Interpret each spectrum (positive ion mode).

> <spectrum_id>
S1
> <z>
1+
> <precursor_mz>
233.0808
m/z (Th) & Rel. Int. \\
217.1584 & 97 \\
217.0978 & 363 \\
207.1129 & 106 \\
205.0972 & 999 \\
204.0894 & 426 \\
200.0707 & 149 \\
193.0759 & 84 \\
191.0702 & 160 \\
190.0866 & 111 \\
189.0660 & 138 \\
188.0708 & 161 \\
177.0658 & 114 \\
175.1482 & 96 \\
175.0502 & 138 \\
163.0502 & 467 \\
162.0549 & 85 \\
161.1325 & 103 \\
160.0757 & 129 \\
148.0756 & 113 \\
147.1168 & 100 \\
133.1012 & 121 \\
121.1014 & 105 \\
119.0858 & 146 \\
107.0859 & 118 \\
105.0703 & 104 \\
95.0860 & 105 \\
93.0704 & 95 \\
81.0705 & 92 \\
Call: Likely calcium adduct ion: CaC7H17N2O4+. Confidence 0.58. It comes off at 9.2 min.

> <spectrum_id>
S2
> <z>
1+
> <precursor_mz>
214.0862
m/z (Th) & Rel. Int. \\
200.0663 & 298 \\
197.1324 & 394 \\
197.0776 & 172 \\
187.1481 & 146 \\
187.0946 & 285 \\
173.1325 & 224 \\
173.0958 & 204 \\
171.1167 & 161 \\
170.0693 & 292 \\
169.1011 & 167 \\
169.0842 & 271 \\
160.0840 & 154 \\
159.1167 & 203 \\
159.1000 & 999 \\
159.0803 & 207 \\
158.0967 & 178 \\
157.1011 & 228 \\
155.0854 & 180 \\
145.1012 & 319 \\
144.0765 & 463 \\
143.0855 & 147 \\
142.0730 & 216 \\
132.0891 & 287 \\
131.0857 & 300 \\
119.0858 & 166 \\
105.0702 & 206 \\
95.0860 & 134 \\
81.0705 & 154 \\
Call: Small ions: 159.0803 C11H11O+, 158.0967 C11H12N+, 155.0854 C12H11+, 143.0855 C11H11+, 131.0857 C10H11+, 119.0858 C9H11+, 105.0702 C8H9+, 95.0860 C7H11+, 81.0705 C6H9+. It comes off at 9.2 min.

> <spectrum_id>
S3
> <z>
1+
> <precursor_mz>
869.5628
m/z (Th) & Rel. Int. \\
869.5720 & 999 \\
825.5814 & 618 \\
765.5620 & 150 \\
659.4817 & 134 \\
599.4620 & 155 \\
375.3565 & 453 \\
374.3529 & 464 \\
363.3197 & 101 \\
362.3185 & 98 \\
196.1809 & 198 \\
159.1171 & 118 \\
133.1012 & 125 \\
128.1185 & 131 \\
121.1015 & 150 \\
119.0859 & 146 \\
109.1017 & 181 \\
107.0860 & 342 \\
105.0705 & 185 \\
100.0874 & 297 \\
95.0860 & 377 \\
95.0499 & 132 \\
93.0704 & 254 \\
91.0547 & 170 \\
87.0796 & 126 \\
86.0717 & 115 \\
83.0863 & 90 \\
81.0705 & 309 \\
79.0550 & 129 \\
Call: Small ions: 159.1171 C12H15+, 133.1012 C10H13+, 128.1185 C6H14N3+, 121.1015 C9H13+, 119.0859 C9H11+, 109.1017 C8H13+, 107.0860 C8H11+, 105.0705 C8H9+, 100.0874 C4H10N3+, 95.0860 C7H11+, 93.0704 C7H9+, 91.0547 C7H7+, 86.0717 C3H8N3+, 81.0705 C6H9+. Possible markers: 91.0547 (benzyl or tropylium). It comes off at 9.3 min.

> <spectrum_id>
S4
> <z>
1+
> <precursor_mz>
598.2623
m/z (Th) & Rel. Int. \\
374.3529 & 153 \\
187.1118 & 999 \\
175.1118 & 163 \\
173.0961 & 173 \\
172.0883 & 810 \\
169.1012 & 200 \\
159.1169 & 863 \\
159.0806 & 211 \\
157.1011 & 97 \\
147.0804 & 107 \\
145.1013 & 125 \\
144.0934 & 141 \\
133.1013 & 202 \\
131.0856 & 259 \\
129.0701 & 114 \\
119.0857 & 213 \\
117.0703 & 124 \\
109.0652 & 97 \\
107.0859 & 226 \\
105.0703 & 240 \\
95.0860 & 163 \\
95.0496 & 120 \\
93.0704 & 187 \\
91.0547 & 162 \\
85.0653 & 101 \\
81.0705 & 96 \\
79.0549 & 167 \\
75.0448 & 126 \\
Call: Small ions: 169.1012 C13H13+, 159.1169 C12H15+, 157.1011 C12H13+, 147.0804 C10H11O+, 145.1013 C11H13+, 133.1013 C10H13+, 131.0856 C10H11+, 129.0701 C10H9+, 119.0857 C9H11+, 117.0703 C9H9+, 109.0652 C7H9O+, 107.0859 C8H11+, 105.0703 C8H9+, 95.0860 C7H11+, 95.0496 C6H7O+, 93.0704 C7H9+, 91.0547 C7H7+, 85.0653 C5H9O+, 81.0705 C6H9+, 79.0549 C6H7+. Possible markers: 91.0547 (benzyl or tropylium). Formula candidates: C30H41NNaO10+ (score 0.30, explains 93%). It comes off at 9.3 min.

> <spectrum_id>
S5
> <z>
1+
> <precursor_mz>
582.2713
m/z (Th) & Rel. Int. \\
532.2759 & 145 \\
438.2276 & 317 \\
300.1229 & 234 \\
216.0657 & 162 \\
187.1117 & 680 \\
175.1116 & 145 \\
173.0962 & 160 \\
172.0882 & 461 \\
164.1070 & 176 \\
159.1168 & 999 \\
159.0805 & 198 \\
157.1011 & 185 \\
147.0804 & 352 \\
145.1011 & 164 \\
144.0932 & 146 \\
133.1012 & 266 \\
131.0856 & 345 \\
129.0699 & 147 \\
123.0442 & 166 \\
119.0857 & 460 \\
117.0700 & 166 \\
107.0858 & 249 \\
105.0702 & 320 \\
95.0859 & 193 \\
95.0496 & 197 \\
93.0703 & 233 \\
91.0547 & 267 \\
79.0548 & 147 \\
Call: Small ions: 164.1070 C10H14NO+, 159.1168 C12H15+, 157.1011 C12H13+, 147.0804 C10H11O+, 145.1011 C11H13+, 133.1012 C10H13+, 131.0856 C10H11+, 129.0699 C10H9+, 123.0442 C7H7O2+, 119.0857 C9H11+, 117.0700 C9H9+, 107.0858 C8H11+, 105.0702 C8H9+, 95.0859 C7H11+, 95.0496 C6H7O+, 93.0703 C7H9+, 91.0547 C7H7+, 79.0548 C6H7+. Possible markers: 91.0547 (benzyl or tropylium). Formula candidates: C32H40NO9+ (score 0.14, explains 100%). It comes off at 9.3 min.

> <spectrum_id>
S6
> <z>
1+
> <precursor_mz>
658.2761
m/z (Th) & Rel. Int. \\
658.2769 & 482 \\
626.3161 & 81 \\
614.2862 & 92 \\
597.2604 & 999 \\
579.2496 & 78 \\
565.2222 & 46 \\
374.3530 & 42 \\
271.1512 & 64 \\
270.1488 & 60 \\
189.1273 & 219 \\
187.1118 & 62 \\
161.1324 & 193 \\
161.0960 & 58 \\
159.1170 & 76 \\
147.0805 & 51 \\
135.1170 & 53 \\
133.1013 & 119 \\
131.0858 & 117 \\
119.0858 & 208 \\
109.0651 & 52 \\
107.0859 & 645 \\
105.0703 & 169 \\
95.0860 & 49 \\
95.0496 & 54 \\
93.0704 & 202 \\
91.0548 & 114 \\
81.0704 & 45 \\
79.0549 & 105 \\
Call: Small ions: 161.1324 C12H17+, 161.0960 C11H13O+, 159.1170 C12H15+, 135.1170 C10H15+, 133.1013 C10H13+, 131.0858 C10H11+, 119.0858 C9H11+, 109.0651 C7H9O+, 107.0859 C8H11+, 105.0703 C8H9+, 95.0496 C6H7O+, 93.0704 C7H9+, 91.0548 C7H7+, 79.0549 C6H7+. Formula candidates: C23H48NO20+ (score 0.31, explains 93%). It comes off at 9.3 min.

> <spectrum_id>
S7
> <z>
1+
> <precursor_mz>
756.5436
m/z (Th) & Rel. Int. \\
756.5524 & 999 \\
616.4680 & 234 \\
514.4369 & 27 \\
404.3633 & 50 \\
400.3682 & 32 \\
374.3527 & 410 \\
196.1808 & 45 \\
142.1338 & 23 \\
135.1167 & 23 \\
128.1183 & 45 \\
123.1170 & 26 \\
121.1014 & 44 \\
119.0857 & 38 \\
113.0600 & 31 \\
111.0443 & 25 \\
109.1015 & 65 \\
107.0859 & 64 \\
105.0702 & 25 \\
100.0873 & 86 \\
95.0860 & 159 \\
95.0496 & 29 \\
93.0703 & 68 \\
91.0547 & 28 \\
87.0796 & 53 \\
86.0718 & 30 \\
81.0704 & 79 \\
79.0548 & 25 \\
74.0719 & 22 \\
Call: Small ions: 142.1338 C7H16N3+, 135.1167 C10H15+, 128.1183 C6H14N3+, 123.1170 C9H15+, 121.1014 C9H13+, 119.0857 C9H11+, 113.0600 C6H9O2+, 111.0443 C6H7O2+, 109.1015 C8H13+, 107.0859 C8H11+, 105.0702 C8H9+, 100.0873 C4H10N3+, 95.0860 C7H11+, 95.0496 C6H7O+, 93.0703 C7H9+, 91.0547 C7H7+, 86.0718 C3H8N3+, 81.0704 C6H9+, 79.0548 C6H7+, 74.0719 C2H8N3+. It comes off at 9.3 min.

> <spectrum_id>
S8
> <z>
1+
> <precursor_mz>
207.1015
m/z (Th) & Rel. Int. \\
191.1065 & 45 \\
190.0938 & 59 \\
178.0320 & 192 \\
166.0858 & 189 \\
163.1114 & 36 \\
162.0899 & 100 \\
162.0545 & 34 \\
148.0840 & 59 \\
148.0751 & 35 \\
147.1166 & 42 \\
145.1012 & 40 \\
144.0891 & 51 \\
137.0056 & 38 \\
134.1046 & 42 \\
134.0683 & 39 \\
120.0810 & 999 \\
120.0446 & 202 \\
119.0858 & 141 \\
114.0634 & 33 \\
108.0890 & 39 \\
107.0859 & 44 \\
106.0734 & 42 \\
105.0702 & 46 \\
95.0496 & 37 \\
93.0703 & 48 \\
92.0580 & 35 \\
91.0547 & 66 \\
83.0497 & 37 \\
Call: Small ions: 119.0858 C9H11+, 91.0547 C7H7+. It comes off at 9.3 min.

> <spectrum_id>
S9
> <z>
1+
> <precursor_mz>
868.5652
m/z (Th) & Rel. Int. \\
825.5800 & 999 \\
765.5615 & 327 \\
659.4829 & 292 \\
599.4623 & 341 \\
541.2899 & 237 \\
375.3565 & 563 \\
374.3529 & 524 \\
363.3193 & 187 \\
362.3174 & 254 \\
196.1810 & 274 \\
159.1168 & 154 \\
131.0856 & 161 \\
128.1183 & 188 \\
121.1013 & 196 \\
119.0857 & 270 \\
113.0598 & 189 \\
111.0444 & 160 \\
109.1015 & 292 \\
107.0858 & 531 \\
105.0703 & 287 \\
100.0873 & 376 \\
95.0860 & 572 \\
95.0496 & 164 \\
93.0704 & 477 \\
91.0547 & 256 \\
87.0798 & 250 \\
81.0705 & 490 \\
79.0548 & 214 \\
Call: Small ions: 159.1168 C12H15+, 131.0856 C10H11+, 128.1183 C6H14N3+, 121.1013 C9H13+, 119.0857 C9H11+, 113.0598 C6H9O2+, 111.0444 C6H7O2+, 109.1015 C8H13+, 107.0858 C8H11+, 105.0703 C8H9+, 100.0873 C4H10N3+, 95.0860 C7H11+, 95.0496 C6H7O+, 93.0704 C7H9+, 91.0547 C7H7+, 81.0705 C6H9+, 79.0548 C6H7+. Possible markers: 91.0547 (benzyl or tropylium). It comes off at 9.4 min.

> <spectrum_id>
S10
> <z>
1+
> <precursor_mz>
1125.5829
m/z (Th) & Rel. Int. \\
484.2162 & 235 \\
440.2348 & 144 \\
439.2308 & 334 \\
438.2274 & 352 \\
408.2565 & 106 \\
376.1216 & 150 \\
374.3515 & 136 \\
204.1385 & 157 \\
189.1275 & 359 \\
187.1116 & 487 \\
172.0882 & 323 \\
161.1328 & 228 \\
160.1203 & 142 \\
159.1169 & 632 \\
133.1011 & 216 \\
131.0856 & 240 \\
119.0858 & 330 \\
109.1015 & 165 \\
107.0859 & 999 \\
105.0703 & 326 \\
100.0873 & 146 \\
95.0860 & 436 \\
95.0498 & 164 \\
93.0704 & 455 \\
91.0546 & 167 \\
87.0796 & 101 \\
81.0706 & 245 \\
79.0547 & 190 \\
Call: Ion formula probably C58H85N4O18+. Another ion of the same compound would help confirm this. Confidence 0.58. It comes off at 9.4 min.
Peak formulas, by exact mass: 438.2274 = C26H32NO5+; 408.2565 = C29H32N2+•; 204.1385 = C13H18NO+; 189.1275 = C13H17O+; 187.1116 = C13H15O+; 161.1328 = C12H17+; 159.1169 = C12H15+; 133.1011 = C10H13+; 131.0856 = C10H11+; 119.0858 = C9H11+; 109.1015 = C8H13+; 107.0859 = C8H11+; 105.0703 = C8H9+; 100.0873 = C4H10N3+; 95.0860 = C7H11+; 95.0498 = C6H7O+; 93.0704 = C7H9+; 91.0546 = C7H7+; 81.0706 = C6H9+; 79.0547 = C6H7+

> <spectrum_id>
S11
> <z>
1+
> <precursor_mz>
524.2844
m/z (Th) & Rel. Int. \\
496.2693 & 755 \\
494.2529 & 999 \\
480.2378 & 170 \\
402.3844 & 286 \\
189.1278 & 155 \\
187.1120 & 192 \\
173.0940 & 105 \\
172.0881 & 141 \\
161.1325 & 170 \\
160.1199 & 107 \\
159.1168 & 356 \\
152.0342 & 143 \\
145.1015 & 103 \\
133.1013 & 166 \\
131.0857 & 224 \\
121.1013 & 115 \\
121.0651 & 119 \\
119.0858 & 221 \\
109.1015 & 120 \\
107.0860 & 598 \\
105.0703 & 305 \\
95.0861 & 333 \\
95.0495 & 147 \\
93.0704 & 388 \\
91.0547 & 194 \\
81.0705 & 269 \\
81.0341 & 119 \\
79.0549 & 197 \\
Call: Ion formula probably C27H42NO9+. A better scan would help confirm this. Confidence 0.86. It comes off at 9.5 min.
Peak formulas, by exact mass: 496.2693 = C26H40O9+•; 494.2529 = C26H38O9+•; 480.2378 = C25H36O9+•; 189.1278 = C13H17O+; 187.1120 = C13H15O+; 172.0881 = C12H12O+•; 161.1325 = C12H17+; 159.1168 = C12H15+; 152.0342 = C7H6NO3+; 145.1015 = C11H13+; 133.1013 = C10H13+; 131.0857 = C10H11+; 121.1013 = C9H13+; 121.0651 = C8H9O+; 119.0858 = C9H11+; 109.1015 = C8H13+; 107.0860 = C8H11+; 105.0703 = C8H9+; 95.0861 = C7H11+; 95.0495 = C6H7O+; 93.0704 = C7H9+; 91.0547 = C7H7+; 81.0705 = C6H9+; 81.0341 = C5H5O+; 79.0549 = C6H7+

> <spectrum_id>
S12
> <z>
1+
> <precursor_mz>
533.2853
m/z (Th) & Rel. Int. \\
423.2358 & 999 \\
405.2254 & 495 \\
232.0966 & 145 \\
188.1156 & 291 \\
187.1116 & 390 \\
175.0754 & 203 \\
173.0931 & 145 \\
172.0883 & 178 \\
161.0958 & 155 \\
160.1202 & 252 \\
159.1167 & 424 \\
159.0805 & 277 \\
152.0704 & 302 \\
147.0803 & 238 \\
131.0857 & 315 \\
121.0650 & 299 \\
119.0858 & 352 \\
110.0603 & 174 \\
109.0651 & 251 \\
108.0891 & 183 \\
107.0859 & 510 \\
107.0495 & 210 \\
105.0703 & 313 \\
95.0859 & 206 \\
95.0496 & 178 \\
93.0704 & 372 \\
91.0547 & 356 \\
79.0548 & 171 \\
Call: Composition C28H41N2O8+; not identified further. Confidence 0.95. It comes off at 9.5 min.
Peak formulas, by exact mass: 232.0966 = C13H14NO3+; 187.1116 = C13H15O+; 175.0754 = C11H11O2+; 173.0931 = C7H13N2O3+; 172.0883 = C12H12O+•; 161.0958 = C11H13O+; 159.1167 = C12H15+; 159.0805 = C11H11O+; 152.0704 = C8H10NO2+; 147.0803 = C10H11O+; 131.0857 = C10H11+; 121.0650 = C8H9O+; 119.0858 = C9H11+; 110.0603 = C6H8NO+; 109.0651 = C7H9O+; 107.0859 = C8H11+; 107.0495 = C7H7O+; 105.0703 = C8H9+; 95.0859 = C7H11+; 95.0496 = C6H7O+; 93.0704 = C7H9+; 91.0547 = C7H7+; 79.0548 = C6H7+

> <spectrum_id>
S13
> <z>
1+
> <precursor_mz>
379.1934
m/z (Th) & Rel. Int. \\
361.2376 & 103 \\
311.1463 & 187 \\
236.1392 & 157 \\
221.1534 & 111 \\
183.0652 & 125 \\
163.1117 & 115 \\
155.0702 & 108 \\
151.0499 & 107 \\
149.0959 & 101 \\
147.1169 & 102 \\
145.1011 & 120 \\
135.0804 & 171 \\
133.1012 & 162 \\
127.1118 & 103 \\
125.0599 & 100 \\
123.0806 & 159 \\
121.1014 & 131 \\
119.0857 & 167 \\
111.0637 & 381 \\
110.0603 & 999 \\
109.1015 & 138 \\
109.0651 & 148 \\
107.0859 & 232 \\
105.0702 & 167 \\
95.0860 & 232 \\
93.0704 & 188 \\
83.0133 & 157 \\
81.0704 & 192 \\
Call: Small ions: 163.1117 C11H15O+, 155.0702 C8H11O3+, 149.0959 C10H13O+, 147.1169 C11H15+, 145.1011 C11H13+, 135.0804 C9H11O+, 133.1012 C10H13+, 127.1118 C8H15O+, 125.0599 C7H9O2+, 123.0806 C8H11O+, 121.1014 C9H13+, 119.0857 C9H11+, 110.0603 C6H8NO+, 109.1015 C8H13+, 109.0651 C7H9O+, 107.0859 C8H11+, 105.0702 C8H9+, 95.0860 C7H11+, 93.0704 C7H9+, 83.0133 C4H3O2+, 81.0704 C6H9+. It comes off at 9.6 min.

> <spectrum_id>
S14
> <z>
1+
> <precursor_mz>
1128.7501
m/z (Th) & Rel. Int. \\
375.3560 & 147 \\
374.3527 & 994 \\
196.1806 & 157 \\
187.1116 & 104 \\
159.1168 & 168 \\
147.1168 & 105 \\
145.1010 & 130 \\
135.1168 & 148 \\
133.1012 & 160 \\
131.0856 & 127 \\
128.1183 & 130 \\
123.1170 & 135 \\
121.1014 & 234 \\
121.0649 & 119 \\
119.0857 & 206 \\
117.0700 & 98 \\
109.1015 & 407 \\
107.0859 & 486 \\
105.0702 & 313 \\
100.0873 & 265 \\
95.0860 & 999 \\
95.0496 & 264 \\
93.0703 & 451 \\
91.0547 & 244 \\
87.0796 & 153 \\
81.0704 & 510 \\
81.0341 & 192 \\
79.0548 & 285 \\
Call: Small ions: 159.1168 C12H15+, 147.1168 C11H15+, 145.1010 C11H13+, 135.1168 C10H15+, 133.1012 C10H13+, 131.0856 C10H11+, 128.1183 C6H14N3+, 123.1170 C9H15+, 121.1014 C9H13+, 121.0649 C8H9O+, 119.0857 C9H11+, 117.0700 C9H9+, 109.1015 C8H13+, 107.0859 C8H11+, 105.0702 C8H9+, 100.0873 C4H10N3+, 95.0860 C7H11+, 95.0496 C6H7O+, 93.0703 C7H9+, 91.0547 C7H7+, 81.0704 C6H9+, 81.0341 C5H5O+, 79.0548 C6H7+. Possible markers: 91.0547 (benzyl or tropylium). It comes off at 9.6 min.

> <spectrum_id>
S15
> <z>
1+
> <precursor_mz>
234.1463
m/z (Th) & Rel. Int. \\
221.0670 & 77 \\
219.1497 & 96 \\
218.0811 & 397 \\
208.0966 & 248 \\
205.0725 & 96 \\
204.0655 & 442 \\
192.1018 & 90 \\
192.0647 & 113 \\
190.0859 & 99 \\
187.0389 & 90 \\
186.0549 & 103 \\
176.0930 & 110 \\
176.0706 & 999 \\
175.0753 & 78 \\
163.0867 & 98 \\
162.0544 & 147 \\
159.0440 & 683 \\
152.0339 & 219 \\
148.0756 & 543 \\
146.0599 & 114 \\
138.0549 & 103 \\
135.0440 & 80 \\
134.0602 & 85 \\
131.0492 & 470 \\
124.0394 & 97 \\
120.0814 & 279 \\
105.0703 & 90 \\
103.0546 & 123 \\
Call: Composition C12H21NNaO2+; not identified further. Another ion of the same compound would help confirm this. Much of the strong signal is not assigned to this ion. It comes off at 9.6 min.

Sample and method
Organism or sample type: Streptomyces sp. 11-1-2
Instrument: Q Exactive
Time: 14 days
Material: agar culture ethyl acetate extract
Strain: 11-1-2
Genotype: wild type
Medium: modified maltose-yeast extract-malt extract agar
Study: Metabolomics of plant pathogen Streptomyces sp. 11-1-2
Keywords: Streptomyces, Phytotoxin, Plant pathogen, metabolomics
MassIVE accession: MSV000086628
